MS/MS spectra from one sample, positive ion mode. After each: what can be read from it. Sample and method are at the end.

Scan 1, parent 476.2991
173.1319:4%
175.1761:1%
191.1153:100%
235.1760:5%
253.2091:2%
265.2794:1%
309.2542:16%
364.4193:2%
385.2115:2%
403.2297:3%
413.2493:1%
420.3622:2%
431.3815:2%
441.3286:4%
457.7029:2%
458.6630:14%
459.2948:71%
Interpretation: The ion is C27H42NO6+. Likely class: Benzene and substituted derivatives. This scan alone may not settle the call. Confidence 0.98. Retention 12.2 min.
Peak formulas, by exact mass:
- 459.2948 C27H41NO5+•

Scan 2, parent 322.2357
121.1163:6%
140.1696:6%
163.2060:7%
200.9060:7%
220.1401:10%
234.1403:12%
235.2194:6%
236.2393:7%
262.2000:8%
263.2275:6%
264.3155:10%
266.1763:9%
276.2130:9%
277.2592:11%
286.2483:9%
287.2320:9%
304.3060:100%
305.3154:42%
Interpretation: Best ion formula, uncertain: C19H32NO3+. This scan alone may not settle the call. Retention 11.9 min.

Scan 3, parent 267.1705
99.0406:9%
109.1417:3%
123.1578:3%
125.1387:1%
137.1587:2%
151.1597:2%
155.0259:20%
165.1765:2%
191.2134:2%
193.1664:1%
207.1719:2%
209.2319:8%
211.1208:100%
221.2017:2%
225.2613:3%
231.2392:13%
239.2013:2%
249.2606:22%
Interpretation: The ion is C12H28O4P+. This scan alone may not settle the call. Some main peaks are unassigned, so the spectrum may be mixed. Retention 12.4 min.

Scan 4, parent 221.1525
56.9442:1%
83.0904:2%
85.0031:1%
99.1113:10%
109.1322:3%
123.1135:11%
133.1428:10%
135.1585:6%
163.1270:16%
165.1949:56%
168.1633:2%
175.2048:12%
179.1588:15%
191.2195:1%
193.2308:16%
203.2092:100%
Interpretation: The ion is C14H21O2+. This scan alone may not settle the call. Some main peaks are unassigned, so the spectrum may be mixed. Retention 12.4 min.

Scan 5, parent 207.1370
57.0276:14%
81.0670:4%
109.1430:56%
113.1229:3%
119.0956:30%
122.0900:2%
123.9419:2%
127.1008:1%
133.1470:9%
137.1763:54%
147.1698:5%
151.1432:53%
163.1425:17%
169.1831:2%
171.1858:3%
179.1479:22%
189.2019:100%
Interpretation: Best ion formula, uncertain: C13H19O2+. This scan alone may not settle the call. Some main peaks are unassigned, so the spectrum may be mixed. Retention 11.5 min.

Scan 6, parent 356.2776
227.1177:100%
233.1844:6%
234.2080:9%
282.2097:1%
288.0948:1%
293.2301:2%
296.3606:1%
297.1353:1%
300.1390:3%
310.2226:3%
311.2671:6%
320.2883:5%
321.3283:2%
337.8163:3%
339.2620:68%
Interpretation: Best ion formula, uncertain: C20H38NO4+. This scan alone may not settle the call. Some main peaks are unassigned, so the spectrum may be mixed. Retention 12.0 min.

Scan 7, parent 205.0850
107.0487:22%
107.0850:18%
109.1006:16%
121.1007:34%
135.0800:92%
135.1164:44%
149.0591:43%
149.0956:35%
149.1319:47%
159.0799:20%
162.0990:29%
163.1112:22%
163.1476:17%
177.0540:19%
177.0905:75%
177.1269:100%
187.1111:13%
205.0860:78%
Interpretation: The ion is C12H13O3+. Confidence 0.94. Retention 11.5 min.
Peak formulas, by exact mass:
- 205.0860 C12H13O3+ precursor
- 177.0905 C11H13O2+ (CO lost)
- 177.0540 C10H9O3+ (C2H4 lost)
- 159.0799 C11H11O+ (CH2O2 lost)
- 149.0956 C10H13O+ (C2O2 lost)
- 149.0591 C9H9O2+ (C3H4O lost)
- 135.0800 C9H11O+ (C3H2O2 lost)
- 121.1007 C9H13+ (C3O3 lost)
- 107.0850 C8H11+ (C4H2O3 lost)
- 107.0487 C7H7O+ (C5H6O2 lost)

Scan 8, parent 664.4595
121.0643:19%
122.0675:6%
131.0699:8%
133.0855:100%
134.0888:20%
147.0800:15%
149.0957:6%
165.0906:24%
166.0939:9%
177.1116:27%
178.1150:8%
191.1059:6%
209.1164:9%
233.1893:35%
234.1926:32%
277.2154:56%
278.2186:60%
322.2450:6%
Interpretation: [M+NH4]+ of C34H62O11; a weak lead is Oxtoxynol-10, CC(C)(C)CC(C)(C)c1ccc(OCCOCCOCCOCCOCCOCCOCCOCCOCCOCCO)cc1 or something close to it. Likely class: Benzene and substituted derivatives. Confidence 0.51. Retention 11.7 min.
Peak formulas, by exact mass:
- 277.2154 C18H29O2+
- 233.1893 C16H25O+
- 209.1164 C12H17O3+
- 191.1059 C12H15O2+
- 177.1116 C8H17O4+
- 165.0906 C10H13O2+
- 149.0957 C10H13O+
- 147.0800 C10H11O+
- 133.0855 C6H13O3+
- 131.0699 C6H11O3+
- 121.0643 C8H9O+
Chance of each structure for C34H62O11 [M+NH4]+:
- 0.36 Oxtoxynol-10, CC(C)(C)CC(C)(C)c1ccc(OCCOCCOCCOCCOCCOCCOCCOCCOCCOCCO)cc1
- 0.08 CCCCCCCCc1ccc(OCCOCCOCCOCCOCCOCCOCCOCCOCCOCCO)cc1
- 0.05 CCCCCC(C)(C)c1ccc(OCCOCCOCCOCCOCCOCCOCCOCCOCCOCCO)cc1
- 0.51 other

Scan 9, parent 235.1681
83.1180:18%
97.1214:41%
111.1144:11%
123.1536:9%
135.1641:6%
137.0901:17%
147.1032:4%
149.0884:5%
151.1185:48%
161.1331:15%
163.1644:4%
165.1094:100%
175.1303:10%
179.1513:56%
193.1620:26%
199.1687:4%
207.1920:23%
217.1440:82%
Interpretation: Best ion formula, uncertain: C15H23O2+. This scan alone may not settle the call. Some main peaks are unassigned, so the spectrum may be mixed. Retention 11.9 min.

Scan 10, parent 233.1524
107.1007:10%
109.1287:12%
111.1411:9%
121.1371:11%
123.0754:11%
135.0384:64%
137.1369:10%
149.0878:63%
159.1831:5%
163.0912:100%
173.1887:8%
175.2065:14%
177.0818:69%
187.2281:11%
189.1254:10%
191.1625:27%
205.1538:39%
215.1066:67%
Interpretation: The ion is C15H21O2+. This scan alone may not settle the call. Some main peaks are unassigned, so the spectrum may be mixed. Retention 12.1 min.

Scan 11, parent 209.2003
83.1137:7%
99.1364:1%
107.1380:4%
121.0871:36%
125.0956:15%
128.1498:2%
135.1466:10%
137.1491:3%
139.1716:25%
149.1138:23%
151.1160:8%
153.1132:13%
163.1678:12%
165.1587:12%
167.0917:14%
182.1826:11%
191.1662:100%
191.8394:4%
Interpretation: Best ion formula, uncertain: C13H25N2+. Some main peaks are unassigned, so the spectrum may be mixed. Retention 11.4 min.

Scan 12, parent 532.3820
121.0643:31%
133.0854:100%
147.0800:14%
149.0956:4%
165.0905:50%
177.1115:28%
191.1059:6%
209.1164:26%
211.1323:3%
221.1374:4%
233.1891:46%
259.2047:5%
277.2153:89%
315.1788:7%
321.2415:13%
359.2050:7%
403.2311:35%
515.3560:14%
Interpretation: [M+NH4]+ of C28H50O8, probably CC(C)(C)CC(C)(C)c1ccc(OCCOCCOCCOCCOCCOCCOCCO)cc1. Likely class: Benzene and substituted derivatives. Confidence 0.74. Retention 12.4 min.
Peak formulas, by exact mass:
- 515.3560 C28H51O8+ (NH3 lost)
- 403.2311 C20H35O8+ (*c1ccc(OCCOCCOCCOCCOCCOCCOCCO)cc1)
- 359.2050 C18H31O7+ (C10H23NO lost)
- 315.1788 C16H27O6+
- 277.2153 C18H29O2+ (*CCOCCOc1ccc(C(C)(C)CC(C)(C)C)cc1)
- 259.2047 C18H27O+
- 233.1891 C16H25O+ (*CCOc1ccc(C(C)(C)CC(C)(C)C)cc1)
- 209.1164 C12H17O3+
- 191.1059 C12H15O2+
- 165.0905 C10H13O2+
- 147.0800 C10H11O+
- 121.0643 C8H9O+
Chance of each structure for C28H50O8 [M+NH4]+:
- 0.74 CC(C)(C)CC(C)(C)c1ccc(OCCOCCOCCOCCOCCOCCOCCO)cc1
- 0.26 other

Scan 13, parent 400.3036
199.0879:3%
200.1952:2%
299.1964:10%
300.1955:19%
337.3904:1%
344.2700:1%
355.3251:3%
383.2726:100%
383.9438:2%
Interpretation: The ion is C22H42NO5+. This scan alone may not settle the call. Retention 11.6 min.

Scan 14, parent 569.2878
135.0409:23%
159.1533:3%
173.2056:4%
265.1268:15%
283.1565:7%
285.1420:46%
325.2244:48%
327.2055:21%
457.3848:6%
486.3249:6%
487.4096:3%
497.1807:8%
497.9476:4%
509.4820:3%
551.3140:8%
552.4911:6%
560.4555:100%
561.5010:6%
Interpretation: Best ion formula, uncertain: C36H41O6+. This scan alone may not settle the call. Some main peaks are unassigned, so the spectrum may be mixed. Retention 11.5 min.

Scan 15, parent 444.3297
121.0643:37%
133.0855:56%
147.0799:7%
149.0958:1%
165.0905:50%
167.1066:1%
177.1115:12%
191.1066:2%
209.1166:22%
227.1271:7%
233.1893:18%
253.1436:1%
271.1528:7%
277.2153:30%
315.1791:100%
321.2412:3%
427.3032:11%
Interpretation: [M+NH4]+ of C24H42O6, probably CC(C)(C)CC(C)(C)c1ccc(OCCOCCOCCOCCOCCO)cc1. Likely class: Benzene and substituted derivatives. Confidence 0.71. Retention 12.3 min.
Peak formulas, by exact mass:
- 427.3032 C24H43O6+ (NH3 lost)
- 315.1791 C16H27O6+ (*c1ccc(OCCOCCOCCOCCOCCO)cc1)
- 271.1528 C14H23O5+ (C10H23NO lost)
- 233.1893 C16H25O+ (*CCOc1ccc(C(C)(C)CC(C)(C)C)cc1)
- 227.1271 C12H19O4+
- 209.1166 C12H17O3+
- 165.0905 C10H13O2+
- 147.0799 C10H11O+
- 121.0643 C8H9O+
Chance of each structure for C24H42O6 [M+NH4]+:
- 0.71 CC(C)(C)CC(C)(C)c1ccc(OCCOCCOCCOCCOCCO)cc1
- 0.04 CCCCCC(C)(C)c1ccc(OCCOCCOCCOCCOCCO)cc1
- 0.25 other

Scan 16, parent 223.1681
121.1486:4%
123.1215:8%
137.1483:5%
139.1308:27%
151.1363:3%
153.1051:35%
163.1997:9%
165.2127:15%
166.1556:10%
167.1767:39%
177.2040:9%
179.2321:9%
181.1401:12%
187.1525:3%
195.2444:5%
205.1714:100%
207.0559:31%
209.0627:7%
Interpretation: The ion is C14H23O2+. This scan alone may not settle the call. Retention 11.9 min.

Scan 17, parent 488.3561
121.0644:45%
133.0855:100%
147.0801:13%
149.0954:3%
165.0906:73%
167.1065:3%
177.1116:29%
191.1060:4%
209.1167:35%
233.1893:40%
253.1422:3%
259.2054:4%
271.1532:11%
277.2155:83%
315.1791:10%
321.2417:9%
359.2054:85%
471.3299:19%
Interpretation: [M+NH4]+ of C26H46O7, probably CC(C)(C)CC(C)(C)c1ccc(OCCOCCOCCOCCOCCOCCO)cc1. Likely class: Benzene and substituted derivatives. Confidence 0.73. Retention 11.9 min.
Peak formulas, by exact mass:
- 471.3299 C26H47O7+ (NH3 lost)
- 359.2054 C18H31O7+ (*c1ccc(OCCOCCOCCOCCOCCOCCO)cc1)
- 315.1791 C16H27O6+ (C10H23NO lost)
- 271.1532 C14H23O5+
- 233.1893 C16H25O+ (*CCOc1ccc(C(C)(C)CC(C)(C)C)cc1)
- 209.1167 C12H17O3+
- 191.1060 C12H15O2+
- 165.0906 C10H13O2+
- 147.0801 C10H11O+
- 121.0644 C8H9O+
Chance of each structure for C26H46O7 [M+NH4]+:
- 0.73 CC(C)(C)CC(C)(C)c1ccc(OCCOCCOCCOCCOCCOCCO)cc1
- 0.27 other

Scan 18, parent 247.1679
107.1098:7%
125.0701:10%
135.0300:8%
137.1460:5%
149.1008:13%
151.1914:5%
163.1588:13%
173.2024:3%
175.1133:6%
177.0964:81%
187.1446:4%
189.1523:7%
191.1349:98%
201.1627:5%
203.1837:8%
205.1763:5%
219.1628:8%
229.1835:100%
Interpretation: The ion is C16H23O2+. This scan alone may not settle the call. Some main peaks are unassigned, so the spectrum may be mixed. Retention 11.9 min.

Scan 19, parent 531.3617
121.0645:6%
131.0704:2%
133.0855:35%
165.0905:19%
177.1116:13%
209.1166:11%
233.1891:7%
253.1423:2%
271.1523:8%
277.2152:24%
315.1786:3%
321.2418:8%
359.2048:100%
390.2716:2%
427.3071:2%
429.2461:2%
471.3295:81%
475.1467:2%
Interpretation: Best ion formula, uncertain: C27H51N2O8+. Confidence 0.58. Retention 11.4 min.
Peak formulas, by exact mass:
- 471.3295 C26H47O7+ (CH4N2O lost)
- 359.2048 C18H31O7+ (C9H20N2O lost)
- 321.2418 C20H33O3+
- 277.2152 C18H29O2+
- 271.1523 C14H23O5+
- 233.1891 C16H25O+
- 209.1166 C12H17O3+
- 165.0905 C10H13O2+
- 121.0645 C8H9O+
Chance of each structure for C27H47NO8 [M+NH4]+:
- 0.20 CC(C)(C)CC(C)(C)c1ccc(OCCOCCOCCOCCOCCOCCOC(N)=O)cc1 (in silico)
- 0.80 other

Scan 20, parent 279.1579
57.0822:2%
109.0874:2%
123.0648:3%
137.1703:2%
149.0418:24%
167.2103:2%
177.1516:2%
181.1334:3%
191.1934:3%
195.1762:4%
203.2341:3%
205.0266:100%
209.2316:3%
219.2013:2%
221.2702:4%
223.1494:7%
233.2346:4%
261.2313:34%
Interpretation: The ion is C16H23O4+. This scan alone may not settle the call. Some main peaks are unassigned, so the spectrum may be mixed. Retention 12.2 min.

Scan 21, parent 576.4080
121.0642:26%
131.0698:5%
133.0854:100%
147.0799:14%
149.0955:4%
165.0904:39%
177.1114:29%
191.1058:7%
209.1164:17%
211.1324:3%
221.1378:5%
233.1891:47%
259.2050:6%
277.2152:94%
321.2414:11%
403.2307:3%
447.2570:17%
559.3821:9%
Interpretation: [M+NH4]+ of C30H54O9; best candidate, uncertain: Anapoe-X-114, CC(C)(C)CC(C)(C)c1ccc(OCCOCCOCCOCCOCCOCCOCCOCCO)cc1. Likely class: Benzene and substituted derivatives. Confidence 0.61. Retention 11.9 min.
Peak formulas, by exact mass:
- 559.3821 C30H55O9+ (NH3 lost)
- 447.2570 C22H39O9+ (C8H19N lost)
- 277.2152 C18H29O2+
- 259.2050 C18H27O+
- 233.1891 C16H25O+
- 221.1378 C10H21O5+
- 209.1164 C12H17O3+
- 191.1058 C12H15O2+
- 177.1114 C8H17O4+
- 165.0904 C10H13O2+
- 149.0955 C10H13O+
- 147.0799 C10H11O+
- 133.0854 C6H13O3+
- 131.0698 C6H11O3+
- 121.0642 C8H9O+
Chance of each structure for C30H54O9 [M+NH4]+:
- 0.61 Anapoe-X-114, CC(C)(C)CC(C)(C)c1ccc(OCCOCCOCCOCCOCCOCCOCCOCCO)cc1
- 0.39 other

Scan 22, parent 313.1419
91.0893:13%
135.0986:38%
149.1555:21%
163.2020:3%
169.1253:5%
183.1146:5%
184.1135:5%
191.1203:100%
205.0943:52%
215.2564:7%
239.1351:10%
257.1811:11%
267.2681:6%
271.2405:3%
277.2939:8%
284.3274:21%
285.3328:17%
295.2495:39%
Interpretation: The ion is C19H21O4+. This scan alone may not settle the call. Some main peaks are unassigned, so the spectrum may be mixed. Retention 12.1 min.

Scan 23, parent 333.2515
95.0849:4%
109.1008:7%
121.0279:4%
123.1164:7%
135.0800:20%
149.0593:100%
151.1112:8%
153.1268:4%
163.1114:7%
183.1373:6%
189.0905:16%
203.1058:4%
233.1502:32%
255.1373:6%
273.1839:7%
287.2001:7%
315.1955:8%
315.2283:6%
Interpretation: By mass alone: 163.1114 C11H15O+, 151.1112 C10H15O+, 135.0800 C9H11O+, 123.1164 C9H15+, 109.1008 C8H13+. No confident formula. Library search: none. Retention 11.3 min.

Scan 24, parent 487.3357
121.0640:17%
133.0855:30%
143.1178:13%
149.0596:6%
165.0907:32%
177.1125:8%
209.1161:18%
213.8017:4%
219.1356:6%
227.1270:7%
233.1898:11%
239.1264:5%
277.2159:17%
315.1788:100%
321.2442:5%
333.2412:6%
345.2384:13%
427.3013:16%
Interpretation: By mass alone: 165.0907 C10H13O2+, 143.1178 C7H15N2O+, 133.0855 C6H13O3+, 121.0640 C8H9O+. Candidate ion formulas, none certain: C25H47N2O7+ (score 0.42, explains 75%). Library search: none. Retention 12.3 min.

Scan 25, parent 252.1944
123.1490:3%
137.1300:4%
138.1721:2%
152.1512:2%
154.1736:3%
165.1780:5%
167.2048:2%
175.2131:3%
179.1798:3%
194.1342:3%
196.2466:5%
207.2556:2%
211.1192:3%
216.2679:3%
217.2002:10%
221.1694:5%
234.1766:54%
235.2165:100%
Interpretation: Best ion formula, uncertain: C15H26NO2+. Some main peaks are unassigned, so the spectrum may be mixed. Retention 11.5 min.

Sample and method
Organism or sample type: Homo sapiens
MS platform: LTQ Orbitrap Velos
Study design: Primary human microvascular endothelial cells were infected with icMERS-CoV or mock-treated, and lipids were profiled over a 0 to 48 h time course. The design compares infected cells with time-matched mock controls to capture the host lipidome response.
Extract: MPLEx chloroform phase (lipids)
Material: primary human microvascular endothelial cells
Treatment: icMERS-CoV infection
Time: 24 h
Method: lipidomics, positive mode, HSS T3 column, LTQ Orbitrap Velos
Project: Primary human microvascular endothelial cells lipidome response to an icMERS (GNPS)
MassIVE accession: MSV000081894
